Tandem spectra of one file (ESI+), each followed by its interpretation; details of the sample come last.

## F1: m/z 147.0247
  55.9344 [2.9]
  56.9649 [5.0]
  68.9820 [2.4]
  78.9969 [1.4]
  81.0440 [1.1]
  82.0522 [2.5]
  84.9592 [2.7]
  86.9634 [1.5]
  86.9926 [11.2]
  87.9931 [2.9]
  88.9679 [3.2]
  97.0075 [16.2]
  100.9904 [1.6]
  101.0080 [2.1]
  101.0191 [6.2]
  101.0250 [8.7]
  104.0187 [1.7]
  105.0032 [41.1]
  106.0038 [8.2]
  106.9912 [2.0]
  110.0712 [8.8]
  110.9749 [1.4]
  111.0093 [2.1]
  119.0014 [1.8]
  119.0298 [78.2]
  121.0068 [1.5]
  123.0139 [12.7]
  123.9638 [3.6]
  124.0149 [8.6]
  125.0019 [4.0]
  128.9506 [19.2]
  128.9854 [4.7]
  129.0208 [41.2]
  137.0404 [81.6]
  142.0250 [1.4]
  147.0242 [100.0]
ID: Precursor loses CO to 119.0298. Formula: undetermined. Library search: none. RT = 1.2 min

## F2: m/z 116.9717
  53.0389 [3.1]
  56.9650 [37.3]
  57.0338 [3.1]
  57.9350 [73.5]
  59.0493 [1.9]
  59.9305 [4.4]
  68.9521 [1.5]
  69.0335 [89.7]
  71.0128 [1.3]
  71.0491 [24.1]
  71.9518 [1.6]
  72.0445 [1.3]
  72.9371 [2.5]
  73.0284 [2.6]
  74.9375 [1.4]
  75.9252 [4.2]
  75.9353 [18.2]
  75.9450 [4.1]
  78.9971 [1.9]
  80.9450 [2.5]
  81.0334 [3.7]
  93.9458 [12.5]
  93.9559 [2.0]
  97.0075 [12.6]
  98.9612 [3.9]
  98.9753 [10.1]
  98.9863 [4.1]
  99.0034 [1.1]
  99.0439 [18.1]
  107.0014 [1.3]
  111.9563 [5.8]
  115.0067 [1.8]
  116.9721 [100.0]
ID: Reads as inorganic or metal-containing ion. RT = 1.2 min

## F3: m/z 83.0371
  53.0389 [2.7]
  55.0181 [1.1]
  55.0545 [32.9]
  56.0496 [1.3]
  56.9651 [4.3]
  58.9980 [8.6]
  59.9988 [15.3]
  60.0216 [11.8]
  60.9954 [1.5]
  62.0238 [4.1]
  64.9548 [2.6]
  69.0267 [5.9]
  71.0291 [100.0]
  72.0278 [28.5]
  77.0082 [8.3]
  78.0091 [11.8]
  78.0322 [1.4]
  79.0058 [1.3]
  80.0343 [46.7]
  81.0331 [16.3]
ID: Formula: undetermined. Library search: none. RT = 1.2 min

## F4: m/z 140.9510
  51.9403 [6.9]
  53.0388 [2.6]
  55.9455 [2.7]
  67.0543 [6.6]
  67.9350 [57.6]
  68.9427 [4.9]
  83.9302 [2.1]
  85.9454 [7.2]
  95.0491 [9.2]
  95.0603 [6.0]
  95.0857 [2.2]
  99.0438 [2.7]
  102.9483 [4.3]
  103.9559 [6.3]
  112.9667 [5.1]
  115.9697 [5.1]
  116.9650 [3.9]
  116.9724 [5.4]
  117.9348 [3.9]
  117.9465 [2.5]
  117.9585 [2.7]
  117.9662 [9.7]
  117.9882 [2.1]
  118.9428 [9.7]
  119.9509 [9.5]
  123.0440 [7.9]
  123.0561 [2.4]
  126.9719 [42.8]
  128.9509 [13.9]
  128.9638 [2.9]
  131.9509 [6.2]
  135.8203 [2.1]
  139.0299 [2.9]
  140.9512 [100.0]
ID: Reads as inorganic or metal-containing ion. RT = 1.1 min

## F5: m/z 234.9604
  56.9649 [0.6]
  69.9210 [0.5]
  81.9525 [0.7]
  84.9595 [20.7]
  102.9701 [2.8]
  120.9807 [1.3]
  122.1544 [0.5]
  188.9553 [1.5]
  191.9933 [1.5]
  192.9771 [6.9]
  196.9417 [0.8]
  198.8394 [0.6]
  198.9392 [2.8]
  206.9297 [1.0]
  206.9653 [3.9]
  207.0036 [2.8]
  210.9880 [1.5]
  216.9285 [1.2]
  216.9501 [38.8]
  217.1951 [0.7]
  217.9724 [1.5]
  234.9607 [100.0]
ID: Reads as inorganic or metal-containing ion. RT = 1.3 min

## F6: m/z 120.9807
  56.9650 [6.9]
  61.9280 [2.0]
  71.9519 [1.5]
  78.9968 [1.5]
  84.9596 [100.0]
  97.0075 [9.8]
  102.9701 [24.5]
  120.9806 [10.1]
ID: Reads as inorganic or metal-containing ion. RT = 1.3 min

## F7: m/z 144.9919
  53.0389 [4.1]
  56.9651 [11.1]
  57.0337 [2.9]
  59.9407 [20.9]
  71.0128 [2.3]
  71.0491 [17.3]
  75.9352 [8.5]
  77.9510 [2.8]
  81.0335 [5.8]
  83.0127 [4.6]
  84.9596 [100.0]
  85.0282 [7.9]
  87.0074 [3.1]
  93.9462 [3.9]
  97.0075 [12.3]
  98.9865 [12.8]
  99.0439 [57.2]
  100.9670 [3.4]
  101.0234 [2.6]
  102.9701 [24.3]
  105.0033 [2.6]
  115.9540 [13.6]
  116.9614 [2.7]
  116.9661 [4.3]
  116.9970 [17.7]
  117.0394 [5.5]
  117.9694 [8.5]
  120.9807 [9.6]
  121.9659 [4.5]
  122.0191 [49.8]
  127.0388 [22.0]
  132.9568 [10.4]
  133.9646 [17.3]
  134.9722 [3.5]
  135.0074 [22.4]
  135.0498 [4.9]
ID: Precursor loses CO to 116.9970, CH2O2 to 98.9865. Formula: undetermined. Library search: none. RT = 1.2 min

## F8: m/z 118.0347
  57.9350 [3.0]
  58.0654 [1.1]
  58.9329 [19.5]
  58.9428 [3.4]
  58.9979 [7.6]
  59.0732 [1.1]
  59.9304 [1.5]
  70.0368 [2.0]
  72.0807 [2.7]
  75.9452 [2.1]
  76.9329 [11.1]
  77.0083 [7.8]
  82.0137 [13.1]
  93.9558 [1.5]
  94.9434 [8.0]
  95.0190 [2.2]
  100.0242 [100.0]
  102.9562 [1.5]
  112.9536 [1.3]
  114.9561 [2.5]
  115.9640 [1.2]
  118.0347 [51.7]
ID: Likely magnesium adduct ion: MgC2H8NO3+. RT = 1.2 min

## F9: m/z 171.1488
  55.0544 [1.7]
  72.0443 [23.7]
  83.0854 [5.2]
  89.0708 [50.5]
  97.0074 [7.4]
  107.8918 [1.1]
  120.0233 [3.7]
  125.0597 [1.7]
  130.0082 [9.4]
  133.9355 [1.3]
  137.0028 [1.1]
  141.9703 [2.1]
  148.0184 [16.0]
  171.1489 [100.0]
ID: Ion C9H19N2O+, likely [M+H]+ of C9H18N2O; structure open. RT = 1.2 min.
Peak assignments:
- 72.0443 C3H6NO+ loss of C6H13N
- 83.0854 C6H11+ loss of C3H8N2O
- 89.0708 C3H9N2O+ loss of C6H10
- 171.1489 C9H19N2O+ (precursor)
Ranked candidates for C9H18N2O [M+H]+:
- 3-Cyclohexyl-1,1-dimethylurea, CN(C)C(=O)NC1CCCCC1 (42%)
- something else (58%)

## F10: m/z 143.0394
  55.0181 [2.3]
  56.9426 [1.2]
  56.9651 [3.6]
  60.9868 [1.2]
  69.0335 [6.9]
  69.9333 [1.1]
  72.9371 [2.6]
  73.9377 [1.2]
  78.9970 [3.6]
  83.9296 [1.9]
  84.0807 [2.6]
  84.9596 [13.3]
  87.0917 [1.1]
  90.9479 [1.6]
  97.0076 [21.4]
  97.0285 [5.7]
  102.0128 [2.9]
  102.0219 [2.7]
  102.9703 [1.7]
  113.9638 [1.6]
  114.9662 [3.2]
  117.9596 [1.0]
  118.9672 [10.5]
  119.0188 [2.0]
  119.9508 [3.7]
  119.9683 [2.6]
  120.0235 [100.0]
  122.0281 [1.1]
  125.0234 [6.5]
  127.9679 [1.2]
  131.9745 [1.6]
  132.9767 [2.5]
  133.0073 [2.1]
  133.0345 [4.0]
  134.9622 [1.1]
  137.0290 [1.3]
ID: By mass alone: 69.0335 C4H5O+. Formula: undetermined. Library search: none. RT = 1.2 min

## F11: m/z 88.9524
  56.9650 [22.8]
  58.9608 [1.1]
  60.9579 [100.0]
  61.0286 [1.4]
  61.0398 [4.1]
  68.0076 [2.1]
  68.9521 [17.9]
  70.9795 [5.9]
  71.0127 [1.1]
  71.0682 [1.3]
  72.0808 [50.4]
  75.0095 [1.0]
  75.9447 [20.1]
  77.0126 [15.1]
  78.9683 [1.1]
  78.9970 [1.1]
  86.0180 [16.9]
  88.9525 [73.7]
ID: Reads as inorganic or metal-containing ion. RT = 1.2 min

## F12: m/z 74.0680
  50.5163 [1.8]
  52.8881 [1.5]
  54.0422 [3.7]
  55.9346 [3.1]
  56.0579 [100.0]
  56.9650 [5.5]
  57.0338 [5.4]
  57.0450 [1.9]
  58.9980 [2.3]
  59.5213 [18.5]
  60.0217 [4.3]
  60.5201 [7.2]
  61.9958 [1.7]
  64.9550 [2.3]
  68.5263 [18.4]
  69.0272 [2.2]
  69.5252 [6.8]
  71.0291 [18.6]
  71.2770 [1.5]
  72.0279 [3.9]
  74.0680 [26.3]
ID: Composition C4H9O+; not identified further. The selected precursor is its M+1 isotope peak. RT = 1.2 min

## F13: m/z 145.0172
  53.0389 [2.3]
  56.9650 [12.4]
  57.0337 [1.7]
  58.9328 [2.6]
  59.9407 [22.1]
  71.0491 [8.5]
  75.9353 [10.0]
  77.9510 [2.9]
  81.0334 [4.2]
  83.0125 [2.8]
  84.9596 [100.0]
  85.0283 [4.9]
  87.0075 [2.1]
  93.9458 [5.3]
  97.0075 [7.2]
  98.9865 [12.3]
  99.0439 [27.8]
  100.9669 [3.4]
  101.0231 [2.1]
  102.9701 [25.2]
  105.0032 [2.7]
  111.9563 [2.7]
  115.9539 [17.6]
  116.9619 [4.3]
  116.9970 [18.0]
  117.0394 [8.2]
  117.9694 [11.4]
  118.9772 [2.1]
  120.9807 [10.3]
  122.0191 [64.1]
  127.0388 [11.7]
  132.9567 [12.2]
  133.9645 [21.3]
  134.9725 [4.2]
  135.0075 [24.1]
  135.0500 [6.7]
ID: Precursor loses C3H6 to 102.9701. By mass alone: 99.0439 C5H7O2+, 71.0491 C4H7O+. Formula: undetermined. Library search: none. RT = 1.2 min

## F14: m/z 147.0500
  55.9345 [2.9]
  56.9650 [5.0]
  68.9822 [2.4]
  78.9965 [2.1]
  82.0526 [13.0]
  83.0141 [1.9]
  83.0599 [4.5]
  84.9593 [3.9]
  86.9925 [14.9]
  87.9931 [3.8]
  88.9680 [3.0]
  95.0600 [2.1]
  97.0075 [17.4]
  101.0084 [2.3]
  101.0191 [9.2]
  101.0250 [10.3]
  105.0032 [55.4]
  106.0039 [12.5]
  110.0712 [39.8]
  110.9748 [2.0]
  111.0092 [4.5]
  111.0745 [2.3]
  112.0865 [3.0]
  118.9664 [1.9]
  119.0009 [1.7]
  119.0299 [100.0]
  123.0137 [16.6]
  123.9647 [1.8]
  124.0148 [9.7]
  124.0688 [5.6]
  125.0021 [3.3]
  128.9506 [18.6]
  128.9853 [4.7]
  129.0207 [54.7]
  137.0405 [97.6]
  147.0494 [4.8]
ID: Likely magnesium adduct ion: MgC4H11O4+. RT = 1.3 min

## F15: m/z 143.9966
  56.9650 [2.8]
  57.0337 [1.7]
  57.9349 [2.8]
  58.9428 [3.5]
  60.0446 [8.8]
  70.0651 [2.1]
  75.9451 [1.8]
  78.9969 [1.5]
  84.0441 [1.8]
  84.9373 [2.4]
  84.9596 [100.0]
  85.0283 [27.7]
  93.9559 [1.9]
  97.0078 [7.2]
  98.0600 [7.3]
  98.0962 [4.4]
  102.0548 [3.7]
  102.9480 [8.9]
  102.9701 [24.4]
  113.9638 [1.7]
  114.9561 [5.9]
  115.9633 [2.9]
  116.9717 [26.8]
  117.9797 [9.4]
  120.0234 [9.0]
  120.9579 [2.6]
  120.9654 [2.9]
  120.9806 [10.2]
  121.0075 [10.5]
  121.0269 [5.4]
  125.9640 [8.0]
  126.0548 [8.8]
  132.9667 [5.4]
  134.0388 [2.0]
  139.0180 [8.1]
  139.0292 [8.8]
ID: Reads as inorganic or metal-containing ion. This scan alone may not settle the call. RT = 1.2 min

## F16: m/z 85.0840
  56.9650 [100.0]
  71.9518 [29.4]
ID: Ion formula probably C5H10N+. The selected precursor is its M+1 isotope peak. RT = 1.2 min

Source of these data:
Sample origin: Homo sapiens
Preparation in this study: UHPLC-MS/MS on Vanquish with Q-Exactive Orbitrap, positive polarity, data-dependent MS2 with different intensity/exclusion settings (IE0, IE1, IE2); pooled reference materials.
Run details: material: saliva; method: LC-MS/MS positive, data-dependent MS2 setting IE2
Data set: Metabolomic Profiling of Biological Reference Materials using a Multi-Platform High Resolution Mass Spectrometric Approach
Tags: Metabolomics, Biofluid
